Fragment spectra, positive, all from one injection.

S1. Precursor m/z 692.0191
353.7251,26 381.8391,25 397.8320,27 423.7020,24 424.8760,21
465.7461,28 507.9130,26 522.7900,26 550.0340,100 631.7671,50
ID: Reads as inorganic or metal-containing ion. tR 38.2 min.

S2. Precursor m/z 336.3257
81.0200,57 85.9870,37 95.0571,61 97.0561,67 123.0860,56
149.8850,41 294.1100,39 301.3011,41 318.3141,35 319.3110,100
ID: Losses from the precursor: H2O to 318.3141. No formula scored well. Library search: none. tR 38.2 min.

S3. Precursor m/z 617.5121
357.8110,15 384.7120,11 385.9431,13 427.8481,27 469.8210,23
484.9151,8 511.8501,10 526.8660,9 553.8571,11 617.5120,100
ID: Reads as inorganic or metal-containing ion. tR 38.3 min.

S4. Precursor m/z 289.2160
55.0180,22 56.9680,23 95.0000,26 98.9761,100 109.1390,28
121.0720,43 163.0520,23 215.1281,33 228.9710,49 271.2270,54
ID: Ion formula probably C19H29O2+. Some main peaks are unassigned, so the spectrum may be mixed. tR 38.0 min.

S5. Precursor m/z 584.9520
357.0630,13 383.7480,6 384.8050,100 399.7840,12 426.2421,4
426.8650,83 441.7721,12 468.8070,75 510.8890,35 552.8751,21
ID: Reads as inorganic or metal-containing ion. tR 38.2 min.

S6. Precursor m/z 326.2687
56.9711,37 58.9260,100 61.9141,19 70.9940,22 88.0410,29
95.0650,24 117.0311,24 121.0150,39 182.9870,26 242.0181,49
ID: Ion formula probably C19H36NO3+. Some main peaks are unassigned, so the spectrum may be mixed. tR 37.9 min.

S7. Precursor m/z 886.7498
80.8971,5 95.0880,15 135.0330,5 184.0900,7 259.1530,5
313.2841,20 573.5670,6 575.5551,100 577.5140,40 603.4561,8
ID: Ion formula probably C55H100NO7+. This ion alone may not settle the call. tR 38.3 min.
Peak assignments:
259.1530 C13H23O5+
575.5551 C42H71+

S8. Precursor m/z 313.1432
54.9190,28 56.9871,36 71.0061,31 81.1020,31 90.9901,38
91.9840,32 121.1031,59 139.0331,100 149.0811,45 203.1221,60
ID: No formula scored well. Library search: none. tR 38.0 min.

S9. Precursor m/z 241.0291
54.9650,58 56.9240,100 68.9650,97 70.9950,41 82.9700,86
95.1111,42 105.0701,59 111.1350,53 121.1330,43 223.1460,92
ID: No formula scored well. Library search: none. tR 37.7 min.

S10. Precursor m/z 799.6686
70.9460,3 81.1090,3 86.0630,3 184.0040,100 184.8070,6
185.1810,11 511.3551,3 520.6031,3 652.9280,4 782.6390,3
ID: Ion formula C46H92N2O6P+; adduct and structure open. A better scan would help confirm this. tR 37.7 min.

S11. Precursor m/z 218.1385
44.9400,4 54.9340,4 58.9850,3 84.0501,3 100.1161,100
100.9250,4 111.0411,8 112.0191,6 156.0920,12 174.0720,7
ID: Ion formula probably C10H20NO4+. Some main peaks are unassigned, so the spectrum may be mixed. tR 37.7 min.

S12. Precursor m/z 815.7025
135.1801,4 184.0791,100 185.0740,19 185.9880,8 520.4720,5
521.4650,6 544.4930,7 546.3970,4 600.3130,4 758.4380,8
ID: Ion formula probably C47H96N2O6P+. A better scan would help confirm this. Some main peaks are unassigned, so the spectrum may be mixed. tR 38.2 min.

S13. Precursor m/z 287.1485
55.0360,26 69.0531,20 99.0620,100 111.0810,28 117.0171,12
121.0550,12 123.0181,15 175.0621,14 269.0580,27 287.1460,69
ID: No formula scored well. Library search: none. tR 37.7 min.

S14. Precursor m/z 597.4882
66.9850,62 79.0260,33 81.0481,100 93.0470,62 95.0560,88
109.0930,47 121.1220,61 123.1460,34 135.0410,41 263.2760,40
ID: No formula scored well. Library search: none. tR 38.1 min.

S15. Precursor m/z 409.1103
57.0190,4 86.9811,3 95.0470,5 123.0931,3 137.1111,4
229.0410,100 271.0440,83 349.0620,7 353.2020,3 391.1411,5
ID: No formula scored well. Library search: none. tR 38.1 min.

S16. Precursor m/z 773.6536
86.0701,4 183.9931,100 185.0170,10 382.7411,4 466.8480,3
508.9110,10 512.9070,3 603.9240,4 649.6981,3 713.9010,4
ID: Ion formula probably C44H90N2O6P+. tR 38.1 min.

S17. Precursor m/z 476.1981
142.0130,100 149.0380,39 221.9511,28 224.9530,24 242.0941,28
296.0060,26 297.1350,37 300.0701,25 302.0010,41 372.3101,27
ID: No formula scored well. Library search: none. tR 38.4 min.

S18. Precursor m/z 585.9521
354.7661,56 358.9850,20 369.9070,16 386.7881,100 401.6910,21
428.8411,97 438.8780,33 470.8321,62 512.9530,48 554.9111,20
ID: Reads as inorganic or metal-containing ion. tR 38.3 min.

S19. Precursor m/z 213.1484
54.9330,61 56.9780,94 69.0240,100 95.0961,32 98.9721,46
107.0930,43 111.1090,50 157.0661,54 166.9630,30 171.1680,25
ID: No formula scored well. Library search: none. tR 37.9 min.

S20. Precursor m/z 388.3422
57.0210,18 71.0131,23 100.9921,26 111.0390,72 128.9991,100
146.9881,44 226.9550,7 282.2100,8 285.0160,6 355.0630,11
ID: Ion formula probably C22H46NO4+. Some main peaks are unassigned, so the spectrum may be mixed. tR 38.3 min.

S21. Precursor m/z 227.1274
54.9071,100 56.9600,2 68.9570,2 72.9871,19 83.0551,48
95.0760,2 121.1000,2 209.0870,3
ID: Ion formula probably C12H19O4+. A better scan would help confirm this. Some main peaks are unassigned, so the spectrum may be mixed. tR 38.0 min.

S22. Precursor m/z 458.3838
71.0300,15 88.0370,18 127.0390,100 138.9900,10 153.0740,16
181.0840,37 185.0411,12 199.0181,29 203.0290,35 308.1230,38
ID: Ion formula probably C26H52NO5+. tR 37.7 min.

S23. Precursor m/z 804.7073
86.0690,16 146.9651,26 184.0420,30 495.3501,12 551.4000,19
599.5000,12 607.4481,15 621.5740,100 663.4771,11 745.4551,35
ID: Ion formula probably C50H94NO6+. A better scan would help confirm this. Some main peaks are unassigned, so the spectrum may be mixed. tR 38.2 min.

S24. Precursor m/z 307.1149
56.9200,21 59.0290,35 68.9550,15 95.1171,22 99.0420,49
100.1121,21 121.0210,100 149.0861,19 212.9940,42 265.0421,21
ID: Ion formula probably C14H20NaO6+. This ion alone may not settle the call. Some main peaks are unassigned, so the spectrum may be mixed. tR 37.8 min.

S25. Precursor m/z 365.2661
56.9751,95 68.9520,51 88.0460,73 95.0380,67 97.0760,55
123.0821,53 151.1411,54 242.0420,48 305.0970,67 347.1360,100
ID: No formula scored well. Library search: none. tR 37.8 min.

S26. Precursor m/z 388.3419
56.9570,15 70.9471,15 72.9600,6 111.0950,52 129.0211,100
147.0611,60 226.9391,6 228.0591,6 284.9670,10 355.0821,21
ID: Ion formula probably C22H46NO4+. Some main peaks are unassigned, so the spectrum may be mixed. tR 37.8 min.

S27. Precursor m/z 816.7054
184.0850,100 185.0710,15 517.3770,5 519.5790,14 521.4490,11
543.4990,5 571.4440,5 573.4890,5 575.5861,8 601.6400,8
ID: Ion formula probably C47H96N2O6P+. The selected precursor is its M+1 isotope peak. tR 38.0 min.

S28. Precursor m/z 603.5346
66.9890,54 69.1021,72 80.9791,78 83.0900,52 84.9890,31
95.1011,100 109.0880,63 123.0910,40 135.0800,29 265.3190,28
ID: Ion formula probably C39H71O4+. tR 38.1 min.

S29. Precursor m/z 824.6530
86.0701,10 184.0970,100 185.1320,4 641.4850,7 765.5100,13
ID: A weak lead: PC 40:2, C48H92NO8P, [M+H-H2O]+. tR 37.8 min.
Peak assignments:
184.0970 C9H14NO3+
185.1320 C14H17+

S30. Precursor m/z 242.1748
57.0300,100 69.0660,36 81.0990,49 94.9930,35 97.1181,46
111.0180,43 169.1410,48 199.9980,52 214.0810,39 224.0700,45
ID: No formula scored well. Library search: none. tR 37.9 min.

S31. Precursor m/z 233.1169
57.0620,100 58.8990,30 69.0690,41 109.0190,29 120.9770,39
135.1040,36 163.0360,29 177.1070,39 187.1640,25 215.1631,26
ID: No formula scored well. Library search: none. tR 38.1 min.

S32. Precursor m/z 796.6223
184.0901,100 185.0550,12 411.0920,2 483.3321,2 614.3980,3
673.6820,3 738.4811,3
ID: Ion formula probably C46H87NO7P+. tR 37.7 min.

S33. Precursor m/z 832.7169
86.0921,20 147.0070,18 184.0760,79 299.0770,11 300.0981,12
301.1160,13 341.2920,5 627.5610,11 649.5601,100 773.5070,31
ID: Ion formula probably C48H99NO7P+. tR 38.1 min.

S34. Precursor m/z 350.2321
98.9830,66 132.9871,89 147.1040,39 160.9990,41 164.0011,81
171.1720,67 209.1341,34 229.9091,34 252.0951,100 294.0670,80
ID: Ion formula probably C20H32NO4+. A better scan would help confirm this. Some main peaks are unassigned, so the spectrum may be mixed. tR 38.4 min.

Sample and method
Organism: Homo sapiens
Mass spectrometer: Orbitrap Eclipse
Method: MS/MS in quadrupole linear ion trap
Material: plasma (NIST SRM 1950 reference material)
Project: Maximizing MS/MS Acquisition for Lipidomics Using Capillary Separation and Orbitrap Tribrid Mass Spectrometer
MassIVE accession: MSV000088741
